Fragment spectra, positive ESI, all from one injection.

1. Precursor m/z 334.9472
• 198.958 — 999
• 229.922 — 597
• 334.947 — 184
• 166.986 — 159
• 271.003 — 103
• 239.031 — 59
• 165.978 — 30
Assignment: Likely inorganic or metal-containing ion. It comes off at 315 s.

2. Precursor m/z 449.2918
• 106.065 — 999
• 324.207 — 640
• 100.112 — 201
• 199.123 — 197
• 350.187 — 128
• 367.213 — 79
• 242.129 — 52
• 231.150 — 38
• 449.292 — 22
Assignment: [M+H]+ of C27H36N4O2, probably O=C(Nc1ccc(Cc2ccc(NC(=O)NC3CCCCC3)cc2)cc1)NC1CCCCC1. Class: Benzene and substituted derivatives. It comes off at 306 s.
Ranked candidates for C27H36N4O2 [M+H]+: 0.74 O=C(Nc1ccc(Cc2ccc(NC(=O)NC3CCCCC3)cc2)cc1)NC1CCCCC1; 0.26 something else
Assigned peaks: m/z 449.292 C27H37N4O2+ (precursor); m/z 367.213 C21H27N4O2+ from *NC(=O)Nc1ccc(Cc2ccc(NC(=O)NC3CCCCC3)cc2)cc1; m/z 350.187 C21H24N3O2+ from *C(=O)Nc1ccc(Cc2ccc(NC(=O)NC3CCCCC3)cc2)cc1; m/z 324.207 C20H26N3O+ from *Nc1ccc(Cc2ccc(NC(=O)NC3CCCCC3)cc2)cc1; m/z 242.129 C14H16N3O+; m/z 199.123 C13H15N2+; m/z 106.065 C7H8N+; m/z 100.112 C6H14N+ from *NC1CCCCC1

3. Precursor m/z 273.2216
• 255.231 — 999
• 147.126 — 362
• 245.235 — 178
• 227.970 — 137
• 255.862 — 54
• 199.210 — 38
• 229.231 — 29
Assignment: Ion formula C19H29O+; adduct and structure open. A better scan would help confirm this. Much of the strong signal is not assigned to this ion. It comes off at 243 s.

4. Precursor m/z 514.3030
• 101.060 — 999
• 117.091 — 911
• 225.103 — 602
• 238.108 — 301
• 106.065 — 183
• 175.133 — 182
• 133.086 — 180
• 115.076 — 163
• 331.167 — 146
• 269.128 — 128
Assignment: Fragments with one fitting formula: 133.086 C6H13O3+, 117.091 C6H13O2+, 115.076 C6H11O2+, 106.065 C7H8N+, 101.060 C5H9O2+. Formula: undetermined. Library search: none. It comes off at 203 s.

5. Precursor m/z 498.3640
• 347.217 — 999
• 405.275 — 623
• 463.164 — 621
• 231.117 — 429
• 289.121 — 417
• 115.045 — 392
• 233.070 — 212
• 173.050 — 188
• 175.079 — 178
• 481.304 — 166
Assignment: Ion formula C24H52NO9+; adduct and structure open. A better scan would help confirm this. Much of the strong signal is not assigned to this ion. It comes off at 201 s.

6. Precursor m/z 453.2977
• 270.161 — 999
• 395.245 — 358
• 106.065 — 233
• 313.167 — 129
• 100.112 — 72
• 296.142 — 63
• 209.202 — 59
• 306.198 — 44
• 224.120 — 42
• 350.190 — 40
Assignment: Fragments with one fitting formula: 106.065 C7H8N+, 100.112 C6H14N+. Formula: undetermined. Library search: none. It comes off at 210 s.

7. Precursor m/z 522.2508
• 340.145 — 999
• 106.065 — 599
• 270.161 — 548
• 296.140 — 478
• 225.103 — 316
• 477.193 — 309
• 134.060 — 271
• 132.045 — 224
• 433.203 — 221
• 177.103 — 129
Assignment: Ion formula probably C31H32N5O3+. It comes off at 177 s.
Assigned peaks: m/z 477.193 C29H25N4O3+ (C2H7N lost); m/z 433.203 C28H25N4O+ (C3H7NO2 lost); m/z 340.145 C22H18N3O+; m/z 296.140 C17H18N3O2+; m/z 270.161 C16H20N3O+; m/z 225.103 C14H13N2O+; m/z 177.103 C10H13N2O+; m/z 134.060 C8H8NO+; m/z 132.045 C8H6NO+; m/z 106.065 C7H8N+

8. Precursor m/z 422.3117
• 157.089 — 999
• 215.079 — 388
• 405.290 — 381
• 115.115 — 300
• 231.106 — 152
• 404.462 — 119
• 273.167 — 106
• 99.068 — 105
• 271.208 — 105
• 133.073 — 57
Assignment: Ion formula C21H44NO7+; adduct and structure open. A better scan would help confirm this. It comes off at 249 s.

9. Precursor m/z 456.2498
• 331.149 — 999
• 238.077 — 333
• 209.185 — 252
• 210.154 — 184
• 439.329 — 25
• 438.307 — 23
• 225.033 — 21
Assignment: Ion formula C25H34N3O5+; adduct and structure open. A better scan would help confirm this. Much of the strong signal is not assigned to this ion. It comes off at 199 s.

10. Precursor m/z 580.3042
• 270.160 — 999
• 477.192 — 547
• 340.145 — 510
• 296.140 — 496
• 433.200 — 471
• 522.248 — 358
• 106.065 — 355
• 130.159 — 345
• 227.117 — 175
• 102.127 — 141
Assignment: Fragments with one fitting formula: 130.159 C8H20N+, 106.065 C7H8N+, 102.127 C6H16N+. Formula: undetermined. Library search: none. It comes off at 179 s.

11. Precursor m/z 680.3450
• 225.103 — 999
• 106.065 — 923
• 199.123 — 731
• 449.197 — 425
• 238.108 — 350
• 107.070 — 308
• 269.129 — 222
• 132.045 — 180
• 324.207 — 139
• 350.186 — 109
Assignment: C39H46N5O6+; most likely C39H45N5O6 as [M+H]+. No structure assigned. It comes off at 193 s.
Assigned peaks: m/z 350.186 C21H24N3O2+; m/z 324.207 C20H26N3O+; m/z 269.129 C16H17N2O2+; m/z 238.108 C12H16NO4+; m/z 225.103 C14H13N2O+; m/z 199.123 C13H15N2+; m/z 132.045 C8H6NO+; m/z 106.065 C7H8N+

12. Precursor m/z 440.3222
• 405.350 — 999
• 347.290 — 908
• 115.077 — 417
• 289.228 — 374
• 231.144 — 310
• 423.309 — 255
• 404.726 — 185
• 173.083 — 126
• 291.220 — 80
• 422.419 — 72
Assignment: Ion formula C21H46NO8+; adduct and structure open. A better scan would help confirm this. Much of the strong signal is not assigned to this ion. It comes off at 192 s.

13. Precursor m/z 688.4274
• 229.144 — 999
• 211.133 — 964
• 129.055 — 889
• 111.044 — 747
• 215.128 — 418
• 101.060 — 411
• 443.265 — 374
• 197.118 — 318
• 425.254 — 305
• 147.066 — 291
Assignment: C35H62NO12+; most likely C35H58O12 as [M+NH4]+. No structure assigned. It comes off at 342 s.
Assigned peaks: m/z 443.265 C23H39O8+; m/z 425.254 C23H37O7+; m/z 229.144 C12H21O4+; m/z 215.128 C11H19O4+; m/z 211.133 C12H19O3+; m/z 197.118 C11H17O3+; m/z 147.066 C6H11O4+; m/z 129.055 C6H9O3+; m/z 111.044 C6H7O2+; m/z 101.060 C5H9O2+

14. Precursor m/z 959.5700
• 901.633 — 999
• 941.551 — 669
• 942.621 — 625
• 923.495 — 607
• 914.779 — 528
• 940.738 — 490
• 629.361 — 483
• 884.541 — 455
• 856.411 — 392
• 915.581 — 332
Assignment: Precursor loses CO2 to 915.581, C2H5NO2 to 884.541. Formula: undetermined. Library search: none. It comes off at 348 s.

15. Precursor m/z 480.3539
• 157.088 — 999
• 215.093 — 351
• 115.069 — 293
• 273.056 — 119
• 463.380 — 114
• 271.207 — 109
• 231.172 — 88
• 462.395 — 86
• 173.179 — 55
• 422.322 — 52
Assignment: Ion formula C24H50NO8+; adduct and structure open. A better scan would help confirm this. It comes off at 268 s.
Assigned peaks: m/z 157.088 C11H11N+•

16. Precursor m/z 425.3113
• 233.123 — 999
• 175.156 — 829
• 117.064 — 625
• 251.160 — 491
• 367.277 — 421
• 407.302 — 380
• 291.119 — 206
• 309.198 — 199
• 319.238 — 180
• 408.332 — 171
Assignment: Ion formula probably C21H45O8+. A better scan would help confirm this. Much of the strong signal is not assigned to this ion. It comes off at 197 s.

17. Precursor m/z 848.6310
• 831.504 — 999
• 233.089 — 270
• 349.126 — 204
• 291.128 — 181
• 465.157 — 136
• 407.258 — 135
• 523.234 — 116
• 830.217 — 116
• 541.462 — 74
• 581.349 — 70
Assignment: Ion formula C42H90NO15+; adduct and structure open. A better scan would help confirm this. Much of the strong signal is not assigned to this ion. It comes off at 305 s.

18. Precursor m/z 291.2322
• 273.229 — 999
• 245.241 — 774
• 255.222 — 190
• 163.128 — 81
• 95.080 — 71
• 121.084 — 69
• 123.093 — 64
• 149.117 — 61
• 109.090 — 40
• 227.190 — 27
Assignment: Ion formula C19H31O2+; adduct and structure open. A better scan would help confirm this. Much of the strong signal is not assigned to this ion. It comes off at 220 s.

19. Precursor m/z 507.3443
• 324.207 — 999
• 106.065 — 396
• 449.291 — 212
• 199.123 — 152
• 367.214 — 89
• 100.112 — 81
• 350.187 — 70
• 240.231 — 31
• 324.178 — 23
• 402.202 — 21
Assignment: Ion formula probably C29H43N6O2+. It comes off at 298 s.
Assigned peaks: m/z 449.291 C27H37N4O2+ (C2H6N2 lost); m/z 367.214 C21H27N4O2+; m/z 350.187 C21H24N3O2+; m/z 324.207 C20H26N3O+; m/z 199.123 C13H15N2+; m/z 106.065 C7H8N+; m/z 100.112 C6H14N+

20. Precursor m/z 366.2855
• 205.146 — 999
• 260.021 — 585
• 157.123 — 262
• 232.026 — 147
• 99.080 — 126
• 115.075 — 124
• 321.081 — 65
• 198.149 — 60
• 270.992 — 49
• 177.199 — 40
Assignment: Ion formula probably C18H40NO6+. This ion alone may not settle the call. Much of the strong signal is not assigned to this ion. It comes off at 231 s.

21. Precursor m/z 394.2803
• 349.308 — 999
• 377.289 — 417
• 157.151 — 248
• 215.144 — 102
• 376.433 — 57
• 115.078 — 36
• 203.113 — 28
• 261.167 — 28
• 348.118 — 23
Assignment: Ion formula probably C19H40NO7+. A better scan would help confirm this. Much of the strong signal is not assigned to this ion. It comes off at 261 s.

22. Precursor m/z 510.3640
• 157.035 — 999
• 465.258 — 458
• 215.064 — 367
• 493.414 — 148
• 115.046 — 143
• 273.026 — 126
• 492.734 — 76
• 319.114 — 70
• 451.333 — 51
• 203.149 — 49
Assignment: Ion formula C25H52NO9+; adduct and structure open. A better scan would help confirm this. It comes off at 303 s.
Assigned peaks: m/z 157.035 C3H9O7+

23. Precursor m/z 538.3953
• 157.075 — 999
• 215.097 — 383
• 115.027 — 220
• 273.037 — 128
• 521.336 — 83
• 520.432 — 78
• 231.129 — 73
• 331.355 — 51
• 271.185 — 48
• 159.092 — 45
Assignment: Ion formula C27H56NO9+; adduct and structure open. A better scan would help confirm this. Much of the strong signal is not assigned to this ion. It comes off at 286 s.

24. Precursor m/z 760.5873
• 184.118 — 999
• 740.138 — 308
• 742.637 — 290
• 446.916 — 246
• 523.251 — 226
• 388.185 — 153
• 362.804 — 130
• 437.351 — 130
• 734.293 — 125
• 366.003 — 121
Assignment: Ion formula probably C42H83NO8P+. A better scan would help confirm this. Much of the strong signal is not assigned to this ion. It comes off at 127 s.

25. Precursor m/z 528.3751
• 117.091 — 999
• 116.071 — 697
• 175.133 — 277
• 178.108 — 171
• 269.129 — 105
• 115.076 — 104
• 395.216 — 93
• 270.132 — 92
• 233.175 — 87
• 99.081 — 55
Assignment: Fragments with one fitting formula: 117.091 C6H13O2+, 116.071 C5H10NO2+, 115.076 C6H11O2+, 99.081 C6H11O+. Formula candidates: C25H54NO10+ (81% of fragment height). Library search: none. It comes off at 224 s.

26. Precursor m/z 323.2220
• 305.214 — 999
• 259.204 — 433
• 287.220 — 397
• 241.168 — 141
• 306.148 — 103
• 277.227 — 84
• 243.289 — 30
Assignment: Ion formula C19H31O4+; adduct and structure open. A better scan would help confirm this. It comes off at 170 s.

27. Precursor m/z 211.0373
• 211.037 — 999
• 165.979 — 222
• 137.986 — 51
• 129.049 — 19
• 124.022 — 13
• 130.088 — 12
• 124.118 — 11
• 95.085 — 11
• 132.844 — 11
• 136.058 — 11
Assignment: Precursor loses C2H7N to 165.979. Formula: undetermined. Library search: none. It comes off at 174 s.

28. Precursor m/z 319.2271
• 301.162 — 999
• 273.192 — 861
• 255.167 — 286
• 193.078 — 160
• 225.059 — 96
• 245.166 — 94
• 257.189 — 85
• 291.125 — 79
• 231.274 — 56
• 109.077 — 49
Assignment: Ion formula probably C20H31O3+. Much of the strong signal is not assigned to this ion. It comes off at 194 s.

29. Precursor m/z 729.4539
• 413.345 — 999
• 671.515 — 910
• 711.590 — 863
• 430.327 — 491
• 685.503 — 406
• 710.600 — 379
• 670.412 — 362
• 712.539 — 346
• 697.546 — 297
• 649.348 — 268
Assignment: Ion formula probably C37H65N2O12+. This ion alone may not settle the call. Much of the strong signal is not assigned to this ion. It comes off at 343 s.

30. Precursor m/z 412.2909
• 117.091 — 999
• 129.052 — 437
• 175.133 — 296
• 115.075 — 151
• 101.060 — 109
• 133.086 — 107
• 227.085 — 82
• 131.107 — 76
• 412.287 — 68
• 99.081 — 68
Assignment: Fragments with one fitting formula: 133.086 C6H13O3+, 131.107 C7H15O2+, 117.091 C6H13O2+, 115.075 C6H11O2+, 101.060 C5H9O2+, 99.081 C6H11O+. Formula: undetermined. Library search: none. It comes off at 196 s.

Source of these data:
Organism: Homo sapiens
Mass spectrometer: LTQ Orbitrap Velos
Preparation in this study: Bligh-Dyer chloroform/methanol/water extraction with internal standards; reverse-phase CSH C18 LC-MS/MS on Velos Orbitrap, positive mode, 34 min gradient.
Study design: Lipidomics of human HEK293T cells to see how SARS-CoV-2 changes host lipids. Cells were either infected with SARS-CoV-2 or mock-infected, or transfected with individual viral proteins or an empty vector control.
Treatment: viral protein NSP5 C145A mutant plasmid
Material: cells
Strain: HEK293T
Time: 48 h
Project: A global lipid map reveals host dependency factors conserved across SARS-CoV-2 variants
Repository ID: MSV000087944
